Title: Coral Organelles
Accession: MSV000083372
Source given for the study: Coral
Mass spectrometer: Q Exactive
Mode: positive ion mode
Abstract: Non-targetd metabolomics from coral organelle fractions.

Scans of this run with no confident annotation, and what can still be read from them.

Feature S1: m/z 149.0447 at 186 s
105.032	33%
115.003	80% <C4H3O4+ loss of CH6O>
133.014	100% <C4H5O5+ loss of CH4>
149.041	19%
-> Ion C5H9O5+, likely [M+H]+ of C5H8O5; structure open.
Structure candidates for C5H8O5 [M+H]+, most likely first: Ribono-1,4-lactone, O=C1OC(CO)C(O)C1O 0.27; other 0.73

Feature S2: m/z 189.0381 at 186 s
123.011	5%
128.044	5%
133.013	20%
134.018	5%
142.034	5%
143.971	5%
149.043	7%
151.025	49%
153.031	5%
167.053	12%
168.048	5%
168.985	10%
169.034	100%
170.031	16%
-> Best ion formula, uncertain: C5H10NaO6+. Another ion of the same compound would help confirm this. Some main peaks are unassigned, so the spectrum may be mixed.

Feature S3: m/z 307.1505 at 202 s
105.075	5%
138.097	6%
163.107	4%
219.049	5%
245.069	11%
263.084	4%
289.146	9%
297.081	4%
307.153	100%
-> Best ion formula, uncertain: C15H24NaO5+. A better scan would help confirm this.

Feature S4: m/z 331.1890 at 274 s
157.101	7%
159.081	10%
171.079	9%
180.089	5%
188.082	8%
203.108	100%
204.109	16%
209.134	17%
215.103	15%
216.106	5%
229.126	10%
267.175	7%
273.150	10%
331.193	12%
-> Best ion formula, uncertain: C20H27O4+. A better scan would help confirm this.

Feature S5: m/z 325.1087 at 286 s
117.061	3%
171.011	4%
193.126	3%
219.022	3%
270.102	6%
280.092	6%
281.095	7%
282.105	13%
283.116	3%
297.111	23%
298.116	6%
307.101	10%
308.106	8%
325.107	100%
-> Best ion formula, uncertain: C19H17O5+. A better scan would help confirm this.

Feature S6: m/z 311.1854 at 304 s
111.044	11% <C6H7O2+>
133.102	6%
141.094	6%
142.949	6%
149.008	6%
153.055	29% <C8H9O3+>
163.110	9%
177.097	6%
181.116	8%
191.107	7% <C12H15O2+>
193.080	6%
209.118	100% <C12H17O3+>
210.124	19%
237.114	19%
-> Best ion formula, uncertain: C17H27O5+. This spectrum alone may not be enough to confirm it.

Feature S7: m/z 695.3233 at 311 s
149.094	2% <C8H14NaO+>
186.124	2%
190.891	3%
277.218	2%
311.073	4% <C12H16NaO8+>
347.099	2%
365.676	2%
428.096	2% <C18H20O12+•>
533.271	22% <C27H42NaO9+>
534.284	6% <C29H42O9+•>
535.289	3%
536.278	3% <C32H40O7+•>
563.219	2%
695.324	100% <precursor>
-> Composition C33H52NaO14+; not identified further. A better scan would help confirm this.

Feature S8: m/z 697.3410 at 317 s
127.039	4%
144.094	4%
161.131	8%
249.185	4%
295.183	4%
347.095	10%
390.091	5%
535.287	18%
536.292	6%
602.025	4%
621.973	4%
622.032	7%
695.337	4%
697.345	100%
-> Best ion formula, uncertain: C33H54NaO14+.

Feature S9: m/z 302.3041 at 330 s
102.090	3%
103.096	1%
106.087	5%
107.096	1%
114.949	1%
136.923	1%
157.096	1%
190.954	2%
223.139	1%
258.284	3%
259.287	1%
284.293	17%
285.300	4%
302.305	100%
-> Composition C18H40NO2+; not identified further. A better scan would help confirm this.

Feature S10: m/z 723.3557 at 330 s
197.141	1%
207.035	1%
311.077	1% <C14H15O8+>
318.077	1%
370.834	1%
419.176	1% <C15H31O13+>
421.230	1%
561.230	1% <C27H38NaO11+>
561.304	17% <C29H46NaO9+>
562.305	6%
563.234	1% <C25H39O14+>
563.296	1%
720.841	1%
723.358	100% <precursor>
-> Ion C35H56NaO14+, likely [M+Na]+ of C35H56O14; structure open. A better scan would help confirm this.

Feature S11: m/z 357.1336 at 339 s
280.084	5%
282.103	5%
283.108	4%
296.104	4%
297.116	16%
298.110	8%
307.098	6% <C19H15O4+ loss of CH6O2>
325.108	100% <C19H17O5+ loss of CH4O>
326.109	21%
357.134	9% <precursor>
-> Best ion formula, uncertain: C20H21O6+. A better scan would help confirm this.

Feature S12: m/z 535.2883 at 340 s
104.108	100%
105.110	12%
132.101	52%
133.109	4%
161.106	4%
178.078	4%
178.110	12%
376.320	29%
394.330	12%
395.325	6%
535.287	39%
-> Best ion formula, uncertain: C27H44NaO9+. A better scan would help confirm this. Some main peaks are unassigned, so the spectrum may be mixed.

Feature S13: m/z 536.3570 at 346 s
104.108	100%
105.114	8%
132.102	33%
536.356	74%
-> Best ion formula, uncertain: C30H50NO7+.

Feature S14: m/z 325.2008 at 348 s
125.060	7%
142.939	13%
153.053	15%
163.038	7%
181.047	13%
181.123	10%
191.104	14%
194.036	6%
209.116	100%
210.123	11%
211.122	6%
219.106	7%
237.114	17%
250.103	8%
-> Best ion formula, uncertain: C18H29O5+. A better scan would help confirm this.

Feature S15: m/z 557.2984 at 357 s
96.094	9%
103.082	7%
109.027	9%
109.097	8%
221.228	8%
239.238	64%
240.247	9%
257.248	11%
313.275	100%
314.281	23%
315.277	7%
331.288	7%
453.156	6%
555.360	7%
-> Composition C25H49O11S+; not identified further.

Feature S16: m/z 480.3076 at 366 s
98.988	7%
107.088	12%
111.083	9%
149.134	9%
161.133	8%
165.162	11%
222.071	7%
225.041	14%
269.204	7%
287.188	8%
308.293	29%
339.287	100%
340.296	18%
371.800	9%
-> Best ion formula, uncertain: C23H47NO7P+.

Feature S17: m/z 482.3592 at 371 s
104.108	60%
105.109	6%
119.088	5%
125.000	27% <C2H6O4P+>
147.114	5%
161.131	4%
167.978	7%
184.074	100% <C5H15NO4P+>
195.012	4%
225.041	5%
323.165	4%
365.236	4%
401.171	4%
482.355	12% <precursor>
-> Likely the lipid LPC O-16:0 (C24H52NO6P, [M+H]+). A better scan would help confirm this.

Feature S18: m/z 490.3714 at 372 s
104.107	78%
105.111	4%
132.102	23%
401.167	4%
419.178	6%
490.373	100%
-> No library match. Formula candidates: C30H52NO2S+ 0.54. Top candidate: [M+H]+ of C30H51NO2S. Assuming C30H52NO2S+: fragments: 132.102 C6H14NO2+, 104.107 C5H14NO+.

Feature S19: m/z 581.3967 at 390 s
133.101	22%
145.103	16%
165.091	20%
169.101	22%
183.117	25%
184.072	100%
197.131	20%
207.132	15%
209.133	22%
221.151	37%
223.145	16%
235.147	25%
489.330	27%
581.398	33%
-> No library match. No formula scored well. Small ions: 169.101 C13H13+, 133.101 C10H13+.

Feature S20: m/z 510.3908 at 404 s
104.107	62% <C5H14NO+>
125.000	11% <C2H6O4P+>
184.073	100% <C5H15NO4P+>
185.071	7%
510.390	12% <precursor>
-> Likely the lipid LPC O-18:0 (C26H56NO6P, [M+H]+).

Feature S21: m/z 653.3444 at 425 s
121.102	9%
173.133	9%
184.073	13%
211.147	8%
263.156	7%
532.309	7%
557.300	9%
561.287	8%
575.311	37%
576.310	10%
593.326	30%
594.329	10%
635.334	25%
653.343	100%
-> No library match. No formula scored well. Neutral losses: H2O to 635.334.

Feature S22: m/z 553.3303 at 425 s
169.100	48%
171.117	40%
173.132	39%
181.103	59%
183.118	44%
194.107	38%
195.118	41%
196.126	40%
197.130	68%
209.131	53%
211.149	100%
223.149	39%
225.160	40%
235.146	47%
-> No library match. No formula scored well. Small ions: 173.132 C13H17+, 171.117 C13H15+.

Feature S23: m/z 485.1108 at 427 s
94.915	3%
209.027	5% <C10H9O3S+>
211.063	3%
223.063	4%
225.041	6%
225.071	6%
226.048	8%
227.020	5%
227.038	7%
299.061	5%
300.063	5%
301.060	9%
302.058	3%
485.110	100% <precursor>
-> Best ion formula, uncertain: C23H21F3N2NaO3S+. Another ion of the same compound would help confirm this.

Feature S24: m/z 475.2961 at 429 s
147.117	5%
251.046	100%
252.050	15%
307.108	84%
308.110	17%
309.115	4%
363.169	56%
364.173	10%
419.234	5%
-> Composition C28H44O4P+; not identified further. A better scan would help confirm this.

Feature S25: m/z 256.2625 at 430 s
95.085	1% <C7H11+>
100.076	1% <C5H10NO+>
102.092	12% <C5H12NO+>
116.107	5% <C6H14NO+>
117.116	1%
144.144	2%
172.169	1% <C10H22NO+ loss of C6H12>
186.187	3%
200.201	1% <C12H26NO+ loss of C4H8>
212.239	1%
214.204	1%
238.248	1%
254.134	1%
256.263	100% <precursor>
-> Best ion formula, uncertain: C16H34NO+. A better scan would help confirm this.

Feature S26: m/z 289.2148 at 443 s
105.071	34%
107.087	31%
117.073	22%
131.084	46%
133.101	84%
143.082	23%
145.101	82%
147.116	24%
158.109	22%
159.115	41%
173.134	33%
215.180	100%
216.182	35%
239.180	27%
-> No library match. No formula scored well. Small ions: 145.101 C11H13+, 133.101 C10H13+.

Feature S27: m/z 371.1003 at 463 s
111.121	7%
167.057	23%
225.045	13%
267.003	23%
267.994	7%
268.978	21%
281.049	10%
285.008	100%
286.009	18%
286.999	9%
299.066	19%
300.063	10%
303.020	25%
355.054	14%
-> Likely siloxane background ion.

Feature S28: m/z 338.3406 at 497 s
256.263	100% <C16H34NO+ loss of C6H10>
257.266	18%
338.341	14% <precursor>
-> Likely N-cyclohexylhexadecanamide, CCCCCCCCCCCCCCCC(=O)NC1CCCCC1 or a close isomer (C22H43NO, [M+H]+).
Structure candidates for C22H43NO [M+H]+, most likely first: N-cyclohexylhexadecanamide, CCCCCCCCCCCCCCCC(=O)NC1CCCCC1 0.75; other 0.25

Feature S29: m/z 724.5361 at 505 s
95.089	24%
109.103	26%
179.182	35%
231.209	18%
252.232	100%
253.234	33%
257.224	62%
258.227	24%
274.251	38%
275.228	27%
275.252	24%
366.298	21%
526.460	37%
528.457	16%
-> Best ion formula, uncertain: C41H74NO9+. A better scan would help confirm this.
